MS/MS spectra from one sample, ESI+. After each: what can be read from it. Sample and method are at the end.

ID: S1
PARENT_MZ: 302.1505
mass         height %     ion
107.050      8            C7H7O+
114.052      13
114.095      6
115.056      6
116.072      11           C5H10NO2+
119.051      9
125.069      8
130.066      27           C9H8N+
131.069      7
132.081      52           C9H10N+
133.085      8
142.065      17           C10H8N+
144.078      11
159.092      100          C10H11N2+
160.074      7
160.095      14
170.060      38           C11H8NO+
172.077      7
231.119      10
243.116      6
257.130      7            C15H17N2O2+ (CH3NO lost)
285.125      8            C16H17N2O3+ (NH3 lost)
Call: Likely trp-pro, NC(Cc1c[nH]c2ccccc12)C(=O)N1CCCC1C(=O)O or a close isomer (C16H19N3O3, [M+H]+). tR 2.8 min.
Candidates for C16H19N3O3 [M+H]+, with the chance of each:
trp-pro, NC(Cc1c[nH]c2ccccc12)C(=O)N1CCCC1C(=O)O: 0.80
something else: 0.20

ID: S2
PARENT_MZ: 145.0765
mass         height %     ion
84.959       3
89.040       4
91.055       10           C7H7+ (C2H2N2 lost)
101.037      3
102.033      6            C7H4N+ (C2H5N lost)
103.054      3
104.048      7
105.034      2
117.057      11           C8H7N+•
118.063      4
127.039      3
128.050      100          C9H6N+ (NH3 lost)
129.050      17
142.984      2
145.076      53           precursor
Call: C9H9N2+; most likely C9H8N2 as [M+H]+. No structure assigned. This scan alone may not settle the call. tR 2.8 min.
Candidates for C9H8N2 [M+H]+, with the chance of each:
2-aminoquinoline, Nc1ccc2ccccc2n1: 0.25
3-Aminoquinoline, Nc1cnc2ccccc2c1: 0.10
quinolizin-4-imine, N=c1cccc2ccccn12: 0.06
something else: 0.59

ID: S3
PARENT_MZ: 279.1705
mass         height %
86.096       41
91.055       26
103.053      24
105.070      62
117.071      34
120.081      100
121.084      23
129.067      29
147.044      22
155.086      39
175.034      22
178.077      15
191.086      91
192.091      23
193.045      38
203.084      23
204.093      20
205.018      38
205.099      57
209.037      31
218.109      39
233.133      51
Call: Tentative composition C15H23N2O3+. Some main peaks are unassigned, so the spectrum may be mixed. tR 2.9 min.

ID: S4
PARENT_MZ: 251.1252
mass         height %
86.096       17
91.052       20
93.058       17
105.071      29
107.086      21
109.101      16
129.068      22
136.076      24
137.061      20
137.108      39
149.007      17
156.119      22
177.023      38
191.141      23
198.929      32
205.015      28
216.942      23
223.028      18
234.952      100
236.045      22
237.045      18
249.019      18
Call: Small ions: 109.101 C8H13+, 107.086 C8H11+, 86.096 C5H12N+. Possible markers: 86.096 (leucine or isoleucine immonium). tR 2.9 min.

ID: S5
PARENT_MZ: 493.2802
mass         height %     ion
98.096       5            C6H12N+
112.111      7            C7H14N+
119.049      11           C8H7O+
120.056      9            C6H6N3+
129.138      6            C7H17N2+
145.027      5
155.118      29           C8H15N2O+
212.176      5            C11H22N3O+
214.192      7            C11H24N3O+
229.202      24           C11H25N4O+
230.205      5
251.071      24           C16H11O3+
265.087      66           C17H13O3+
266.090      17
267.121      7            C12H17N3O4+•
322.143      9            C20H20NO3+
348.159      4            C22H22NO3+
419.196      9            C25H27N2O4+ (C3H10N2 lost)
450.238      6            C26H32N3O4+ (C2H5N lost)
464.252      17           C27H34N3O4+ (CH3N lost)
476.254      5            C28H34N3O4+ (NH3 lost)
493.281      100          precursor
Call: Tentatively O=C1C2c3cc(ccc3OC2c2ccc(O)cc2)C2CC(O)=NCCCN1CCCCNCCCN2 or a related isomer (C28H36N4O4, [M+H]+). tR 3.0 min.
Candidates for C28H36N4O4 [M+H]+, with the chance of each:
O=C1C2c3cc(ccc3OC2c2ccc(O)cc2)C2CC(O)=NCCCN1CCCCNCCCN2: 0.35
O=C1CC2NCCCNCCCCN(CCCN1)C(=O)C=Cc1ccc(O)c(c1)Oc1ccc2cc1: 0.12
O=C1CC2NCCCNCCCCN(CCCN1)C(=O)C1c3c(cccc32)OC1c1ccc(O)cc1: 0.11
O=C1CC2NCCCCNCCCN(CCCN1)C(=O)C1c3cc2ccc3OC1c1ccc(O)cc1: 0.06
something else: 0.36

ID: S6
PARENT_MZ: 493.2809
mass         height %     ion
98.096       5            C6H12N+
100.074      5
112.111      11
119.048      14           C8H7O+
120.056      11           C6H6N3+
129.140      5
155.118      30           C8H15N2O+
156.121      5
212.176      7            C11H22N3O+
214.191      9            C11H24N3O+
229.202      23           C11H25N4O+
251.070      32           C16H11O3+
252.073      7
253.085      4            C16H13O3+
265.087      100          C17H13O3+
266.089      14
322.142      7
419.193      5
450.237      7            C26H32N3O4+ (C2H5N lost)
464.252      13           C27H34N3O4+ (CH3N lost)
476.253      6            C28H34N3O4+ (NH3 lost)
493.280      94           precursor
Call: Tentatively O=C1C2c3cc(ccc3OC2c2ccc(O)cc2)C2CC(O)=NCCCN1CCCCNCCCN2 or a related isomer (C28H36N4O4, [M+H]+). tR 3.0 min.
Candidates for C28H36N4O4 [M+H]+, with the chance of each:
O=C1C2c3cc(ccc3OC2c2ccc(O)cc2)C2CC(O)=NCCCN1CCCCNCCCN2: 0.35
O=C1CC2NCCCNCCCCN(CCCN1)C(=O)C=Cc1ccc(O)c(c1)Oc1ccc2cc1: 0.12
O=C1CC2NCCCNCCCCN(CCCN1)C(=O)C1c3c(cccc32)OC1c1ccc(O)cc1: 0.11
O=C1CC2NCCCCNCCCN(CCCN1)C(=O)C1c3cc2ccc3OC1c1ccc(O)cc1: 0.06
something else: 0.36

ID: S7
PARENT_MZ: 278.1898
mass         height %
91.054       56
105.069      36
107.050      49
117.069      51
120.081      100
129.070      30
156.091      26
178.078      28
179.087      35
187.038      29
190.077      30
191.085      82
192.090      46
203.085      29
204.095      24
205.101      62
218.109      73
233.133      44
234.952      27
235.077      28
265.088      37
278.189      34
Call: The ion is C20H24N+. tR 3.1 min.

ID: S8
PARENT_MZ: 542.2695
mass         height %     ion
110.070      23
116.073      28
147.044      23           C9H7O2+
166.087      40           C9H12NO2+
187.144      81           C9H19N2O2+
200.093      38           C9H14NO4+
211.141      27
218.102      41           C9H16NO5+
231.109      24
236.114      40           C9H18NO6+
251.139      26           C13H19N2O3+
261.123      28           C14H17N2O3+
265.154      100          C14H21N2O3+
266.157      23
267.171      24           C14H23N2O3+
269.149      38           C13H21N2O4+
279.133      24           C14H19N2O4+
279.172      39           C15H23N2O3+
295.164      26           C15H23N2O4+
313.174      51
331.182      31           C22H23N2O+
458.229      60           C24H32N3O6+ (CH8O4 lost)
Call: C25H40N3O10+; most likely C25H39N3O10 as [M+H]+. No structure assigned. tR 3.1 min.
Candidates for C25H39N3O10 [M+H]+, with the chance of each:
CC(C)CC(NC(=O)C(NCC(=O)C(O)C(O)C(O)CO)C(C)O)C(=O)NC(Cc1ccccc1)C(=O)O (in silico): 0.18
CCC(C)C(NC(=O)C(NCC(=O)C(O)C(O)C(O)CO)C(C)O)C(=O)NC(Cc1ccccc1)C(=O)O (in silico): 0.03
something else: 0.79

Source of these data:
Organism: Mus musculus
Acquired on: maXis
Sample metadata: treatment stage: Treatment; time: day of treatment: d4; treatment: GOS in drinking water; material: feces; method: C18 reverse phase, positive ESI LC-MS/MS
Keywords: Metabolomics
MassIVE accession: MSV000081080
